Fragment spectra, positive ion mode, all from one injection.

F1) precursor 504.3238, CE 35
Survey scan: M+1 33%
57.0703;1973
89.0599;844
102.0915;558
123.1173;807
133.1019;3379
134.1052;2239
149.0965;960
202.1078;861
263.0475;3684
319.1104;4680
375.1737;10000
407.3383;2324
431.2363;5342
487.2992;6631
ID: Best ion formula, uncertain: C29H44NO6+. The selected precursor is its M+2 isotope peak. RT 1.0 min.

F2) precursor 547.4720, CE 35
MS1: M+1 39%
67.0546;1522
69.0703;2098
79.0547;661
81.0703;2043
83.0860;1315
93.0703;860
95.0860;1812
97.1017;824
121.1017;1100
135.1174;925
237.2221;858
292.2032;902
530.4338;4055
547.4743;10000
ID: Best ion formula, uncertain: C35H63O4+. Confidence 0.70. RT 1.0 min.
Peaks:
547.4743 = C35H63O4+ (precursor)
237.2221 = C16H29O+
135.1174 = C10H15+
121.1017 = C9H13+
97.1017 = C7H13+
95.0860 = C7H11+
93.0703 = C7H9+
83.0860 = C6H11+
81.0703 = C6H9+
79.0547 = C6H7+
69.0703 = C5H9+
67.0546 = C5H7+

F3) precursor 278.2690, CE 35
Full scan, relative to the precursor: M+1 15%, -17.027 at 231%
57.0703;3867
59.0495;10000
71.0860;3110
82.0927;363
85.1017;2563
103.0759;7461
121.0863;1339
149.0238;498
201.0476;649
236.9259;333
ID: Tentatively 1-[2-(2-methoxyethoxy)ethoxy]decane, CCCCCCCCCCOCCOCCOC or a related isomer (C15H32O3, [M+NH4]+). Likely class: Organooxygen compounds. Confidence 0.52. RT 0.8 min.
Chance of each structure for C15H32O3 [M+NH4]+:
1-[2-(2-methoxyethoxy)ethoxy]decane, CCCCCCCCCCOCCOCCOC: 0.52
2-(1-decoxypropan-2-yloxy)ethanol, CCCCCCCCCCOCC(C)OCCO: 0.04
not listed: 0.44
Peaks:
121.0863 = C5H13O3+
103.0759 = C5H11O2+
85.1017 = C6H13+
71.0860 = C5H11+
59.0495 = C3H7O+
57.0703 = C4H9+

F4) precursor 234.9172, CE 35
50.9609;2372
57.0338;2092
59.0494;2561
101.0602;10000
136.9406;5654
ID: Precursor loses H3PO4 to 136.9406. No formula scored well. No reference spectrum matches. The spectrum may be mixed. RT 0.9 min.

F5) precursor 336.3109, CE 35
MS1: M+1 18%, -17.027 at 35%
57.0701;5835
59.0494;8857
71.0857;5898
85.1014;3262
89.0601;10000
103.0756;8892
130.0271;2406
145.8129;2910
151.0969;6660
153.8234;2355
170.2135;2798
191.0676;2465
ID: Likely Triethylene Glycol Monododecyl Ether, CCCCCCCCCCCCOCCOCCOCCO or a close isomer (C18H38O4, [M+NH4]+). Likely class: Organooxygen compounds. Confidence 0.78. RT 1.0 min.
Chance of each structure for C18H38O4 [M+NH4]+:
Triethylene Glycol Monododecyl Ether, CCCCCCCCCCCCOCCOCCOCCO: 0.78
not listed: 0.22
Peaks:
151.0969 = C6H15O4+
103.0756 = C5H11O2+
85.1014 = C6H13+
71.0857 = C5H11+
59.0494 = C3H7O+
57.0701 = C4H9+

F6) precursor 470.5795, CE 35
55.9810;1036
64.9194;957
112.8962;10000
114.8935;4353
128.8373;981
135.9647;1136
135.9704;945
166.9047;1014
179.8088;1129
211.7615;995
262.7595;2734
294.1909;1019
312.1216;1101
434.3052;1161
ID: Likely inorganic or metal-containing ion. Confidence 0.80. RT 0.8 min.

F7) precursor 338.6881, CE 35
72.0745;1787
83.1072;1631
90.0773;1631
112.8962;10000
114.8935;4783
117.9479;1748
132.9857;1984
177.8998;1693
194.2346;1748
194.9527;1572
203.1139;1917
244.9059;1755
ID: Likely inorganic or metal-containing ion. Confidence 0.65. RT 0.9 min.

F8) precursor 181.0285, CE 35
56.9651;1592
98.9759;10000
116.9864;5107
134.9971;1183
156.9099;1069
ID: Likely inorganic or metal-containing ion. Confidence 0.80. RT 0.9 min.

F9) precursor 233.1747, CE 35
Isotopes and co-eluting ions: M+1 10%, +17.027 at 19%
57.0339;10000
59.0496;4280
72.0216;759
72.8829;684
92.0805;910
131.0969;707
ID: Best ion formula, uncertain: C12H25O4+. Confidence 0.87. RT 1.0 min.
Chance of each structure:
3-[3-(3-prop-2-enoxypropoxy)propoxy]propan-1-ol, C=CCOCCCOCCCOCCCO as [M+H]+: 0.11
Tetrapropylene glycol, CC(O)COC(C)COC(C)COC(C)CO as [M+H-H2O]+: 0.05
not listed: 0.84
Peaks:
59.0496 = C3H7O+
57.0339 = C3H5O+

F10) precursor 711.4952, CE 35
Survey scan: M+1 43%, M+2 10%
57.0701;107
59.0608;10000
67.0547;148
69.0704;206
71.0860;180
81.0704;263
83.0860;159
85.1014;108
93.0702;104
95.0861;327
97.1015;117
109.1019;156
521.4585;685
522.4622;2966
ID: Best ion formula, uncertain: C42H67N2O7+. This ion alone may not settle the call. Confidence 0.75. RT 1.0 min.
Peaks:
521.4585 = C33H61O4+
59.0608 = C2H7N2+

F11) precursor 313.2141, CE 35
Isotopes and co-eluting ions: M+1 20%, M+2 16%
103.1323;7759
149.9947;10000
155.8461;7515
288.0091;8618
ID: Composition C16H34KO3+; not identified further. This ion alone may not settle the call. Much of the strong signal is not assigned to this ion. RT 0.8 min.

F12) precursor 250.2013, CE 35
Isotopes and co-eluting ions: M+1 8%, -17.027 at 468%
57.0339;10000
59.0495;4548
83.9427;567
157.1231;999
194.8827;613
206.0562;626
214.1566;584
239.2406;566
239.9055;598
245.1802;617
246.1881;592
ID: C12H28NO4+; most likely C12H24O4 as [M+NH4]+. No structure assigned. Likely class: Organooxygen compounds. Confidence 0.80. RT 0.9 min.
Chance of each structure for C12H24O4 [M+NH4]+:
C=CCOCC(C)OCC(C)OCC(C)O: 0.25
2-[2-(2-prop-2-enoxypropoxy)propoxy]propan-1-ol, C=CCOC(C)COC(C)COC(C)CO: 0.10
not listed: 0.65
Peaks:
157.1231 = C9H17O2+ (C3H11NO2 lost)
59.0495 = C3H7O+
57.0339 = C3H5O+

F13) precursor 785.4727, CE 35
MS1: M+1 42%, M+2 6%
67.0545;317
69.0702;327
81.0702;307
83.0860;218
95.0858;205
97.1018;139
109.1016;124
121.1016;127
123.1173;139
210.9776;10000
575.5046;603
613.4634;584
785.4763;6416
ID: Best ion formula, uncertain: C40H75KO10P+. RT 1.0 min.
Peaks:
785.4763 = C40H75KO10P+ (precursor)
575.5046 = C37H67O4+
210.9776 = C3H9KO6P+

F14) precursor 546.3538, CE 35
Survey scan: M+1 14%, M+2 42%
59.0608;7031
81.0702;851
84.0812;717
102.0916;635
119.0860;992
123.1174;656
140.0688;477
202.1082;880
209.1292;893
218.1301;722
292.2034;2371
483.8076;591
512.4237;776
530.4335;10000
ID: Best ion formula, uncertain: C30H48N3O6+. The call may need more than this one scan. RT 1.0 min.

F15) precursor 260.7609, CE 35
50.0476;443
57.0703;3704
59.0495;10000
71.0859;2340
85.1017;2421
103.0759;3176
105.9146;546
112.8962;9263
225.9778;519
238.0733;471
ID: No formula scored well. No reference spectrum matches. The spectrum may be mixed. RT 0.8 min.

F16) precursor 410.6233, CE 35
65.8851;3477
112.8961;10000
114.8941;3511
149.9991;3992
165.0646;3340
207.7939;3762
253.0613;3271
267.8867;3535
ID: Likely inorganic or metal-containing ion. Confidence 0.65. RT 0.9 min.

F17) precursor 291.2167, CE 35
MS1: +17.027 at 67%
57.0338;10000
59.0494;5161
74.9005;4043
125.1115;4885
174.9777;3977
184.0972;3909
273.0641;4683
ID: C15H31O5+; most likely C15H30O5 as [M+H]+. No structure assigned. Much of the strong signal is not assigned to this ion. RT 0.9 min.

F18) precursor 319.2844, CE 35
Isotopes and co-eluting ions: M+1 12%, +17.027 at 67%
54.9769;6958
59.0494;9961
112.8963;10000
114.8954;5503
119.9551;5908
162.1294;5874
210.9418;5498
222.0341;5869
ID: Composition C18H39O4+; not identified further. A better scan would help confirm this. Much of the strong signal is not assigned to this ion. RT 0.9 min.

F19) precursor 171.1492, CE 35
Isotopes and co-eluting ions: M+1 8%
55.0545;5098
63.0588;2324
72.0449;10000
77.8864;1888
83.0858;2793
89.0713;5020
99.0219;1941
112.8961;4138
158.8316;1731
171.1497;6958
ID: Tentatively 3-Cyclohexyl-1,1-dimethylurea, CN(C)C(=O)NC1CCCCC1 (C9H18N2O, [M+H]+). Confidence 0.58. RT 0.9 min.
Chance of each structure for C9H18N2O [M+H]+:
3-Cyclohexyl-1,1-dimethylurea, CN(C)C(=O)NC1CCCCC1: 0.58
N,N,4,4,6-pentamethyl-5,6-dihydro-1,3-oxazin-2-amine, CC1CC(C)(C)N=C(N(C)C)O1: 0.05
not listed: 0.37
Peaks:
171.1497 = C9H19N2O+ (precursor)
89.0713 = C3H9N2O+ (C6H10 lost)
83.0858 = C6H11+ (C3H8N2O lost)
72.0449 = C3H6NO+ (C6H13N lost)
55.0545 = C4H7+

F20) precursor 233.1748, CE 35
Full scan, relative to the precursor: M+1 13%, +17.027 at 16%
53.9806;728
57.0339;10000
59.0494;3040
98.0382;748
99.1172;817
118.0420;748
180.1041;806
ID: Best ion formula, uncertain: C12H25O4+. Confidence 0.84. RT 0.8 min.
Peaks:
99.1172 = C7H15+
59.0494 = C3H7O+
57.0339 = C3H5O+

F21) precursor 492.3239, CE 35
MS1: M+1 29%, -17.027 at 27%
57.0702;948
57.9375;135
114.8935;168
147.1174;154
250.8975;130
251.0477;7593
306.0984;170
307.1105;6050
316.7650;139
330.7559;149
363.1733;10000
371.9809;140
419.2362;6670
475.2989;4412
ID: Tentatively bis(2,4-ditert-butylphenyl) hydrogen phosphate, CC(C)(C)c1ccc(OP(=O)(O)Oc2ccc(C(C)(C)C)cc2C(C)(C)C)c(C(C)(C)C)c1 (C28H43O4P, [M+NH4]+). Likely class: Organic phosphoric acids and derivatives. Confidence 0.63. RT 1.0 min.
Chance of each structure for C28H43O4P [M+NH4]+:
bis(2,4-ditert-butylphenyl) hydrogen phosphate, CC(C)(C)c1ccc(OP(=O)(O)Oc2ccc(C(C)(C)C)cc2C(C)(C)C)c(C(C)(C)C)c1: 0.63
bis(2,6-ditert-butylphenyl) hydrogen phosphate, CC(C)(C)c1cccc(C(C)(C)C)c1OP(=O)(O)Oc1c(C(C)(C)C)cccc1C(C)(C)C: 0.04
bis(3,5-ditert-butylphenyl) hydrogen phosphate, CC(C)(C)c1cc(OP(=O)(O)Oc2cc(C(C)(C)C)cc(C(C)(C)C)c2)cc(C(C)(C)C)c1: 0.03
not listed: 0.30
Peaks:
475.2989 = C28H44O4P+ (NH3 lost)
419.2362 = C24H36O4P+ (C4H11N lost)
363.1733 = C20H28O4P+
307.1105 = C16H20O4P+
251.0477 = C12H12O4P+
57.0702 = C4H9+

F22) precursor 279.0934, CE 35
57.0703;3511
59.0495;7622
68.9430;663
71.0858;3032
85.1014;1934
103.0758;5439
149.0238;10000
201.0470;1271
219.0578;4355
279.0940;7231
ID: Best ion formula, uncertain: C18H16OP+. The spectrum may be mixed. RT 0.9 min.

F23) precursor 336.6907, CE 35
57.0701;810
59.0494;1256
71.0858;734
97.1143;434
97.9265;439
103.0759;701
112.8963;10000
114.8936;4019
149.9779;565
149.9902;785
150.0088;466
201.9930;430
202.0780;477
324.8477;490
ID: Likely inorganic or metal-containing ion. Confidence 0.80. RT 0.8 min.

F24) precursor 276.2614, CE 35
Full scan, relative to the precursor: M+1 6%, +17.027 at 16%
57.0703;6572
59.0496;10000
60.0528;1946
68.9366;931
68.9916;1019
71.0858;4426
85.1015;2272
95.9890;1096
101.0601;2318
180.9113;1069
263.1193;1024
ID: C16H35O3+; most likely C16H34O3 as [M+H]+. No structure assigned. The selected precursor is its M+1 isotope peak. Confidence 0.89. RT 0.8 min.

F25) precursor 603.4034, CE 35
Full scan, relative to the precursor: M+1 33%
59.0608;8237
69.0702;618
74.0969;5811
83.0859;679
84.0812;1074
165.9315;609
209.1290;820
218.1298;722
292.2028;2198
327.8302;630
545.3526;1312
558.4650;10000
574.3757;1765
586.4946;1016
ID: No formula scored well. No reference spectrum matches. RT 1.0 min.

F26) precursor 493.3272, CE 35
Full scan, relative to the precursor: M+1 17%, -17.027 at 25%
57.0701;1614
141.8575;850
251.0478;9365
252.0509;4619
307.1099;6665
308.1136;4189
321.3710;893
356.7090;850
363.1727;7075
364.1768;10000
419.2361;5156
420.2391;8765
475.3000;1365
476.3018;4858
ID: Composition C28H47NO4P+; not identified further. The selected precursor is its M+1 isotope peak. RT 1.0 min.

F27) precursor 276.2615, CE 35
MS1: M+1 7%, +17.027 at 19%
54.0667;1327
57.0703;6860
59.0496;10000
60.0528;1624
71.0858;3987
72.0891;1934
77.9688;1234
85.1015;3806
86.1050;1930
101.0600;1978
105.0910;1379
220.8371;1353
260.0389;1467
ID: C16H35O3+; most likely C16H34O3 as [M+H]+. No structure assigned. The selected precursor is its M+1 isotope peak. Confidence 0.91. RT 0.9 min.

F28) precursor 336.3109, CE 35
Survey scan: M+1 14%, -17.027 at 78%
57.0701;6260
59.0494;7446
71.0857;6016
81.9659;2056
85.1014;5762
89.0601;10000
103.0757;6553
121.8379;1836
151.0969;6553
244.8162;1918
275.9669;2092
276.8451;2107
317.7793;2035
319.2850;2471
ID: Likely Triethylene Glycol Monododecyl Ether, CCCCCCCCCCCCOCCOCCOCCO or a close isomer (C18H38O4, [M+NH4]+). Likely class: Organooxygen compounds. Confidence 0.78. RT 0.9 min.
Chance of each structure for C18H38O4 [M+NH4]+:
Triethylene Glycol Monododecyl Ether, CCCCCCCCCCCCOCCOCCOCCO: 0.78
not listed: 0.22
Peaks:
319.2850 = C18H39O4+ (NH3 lost)
151.0969 = C6H15O4+
103.0757 = C5H11O2+
85.1014 = C6H13+
71.0857 = C5H11+
59.0494 = C3H7O+
57.0701 = C4H9+

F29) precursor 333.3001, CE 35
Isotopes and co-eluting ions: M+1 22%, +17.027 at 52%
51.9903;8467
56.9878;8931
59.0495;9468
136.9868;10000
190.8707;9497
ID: Best ion formula, uncertain: C19H41O4+. Much of the strong signal is not assigned to this ion. RT 0.9 min.

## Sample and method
Source: Vibrio cholerae
MS platform: Thermo Fusion Orbitrap
Study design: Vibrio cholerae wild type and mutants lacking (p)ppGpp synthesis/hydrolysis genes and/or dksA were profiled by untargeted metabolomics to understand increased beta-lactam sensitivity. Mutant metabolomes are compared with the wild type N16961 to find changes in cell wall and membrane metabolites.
Method: hilic pos
Material: bacterial cells
Strain: N16961 background
Run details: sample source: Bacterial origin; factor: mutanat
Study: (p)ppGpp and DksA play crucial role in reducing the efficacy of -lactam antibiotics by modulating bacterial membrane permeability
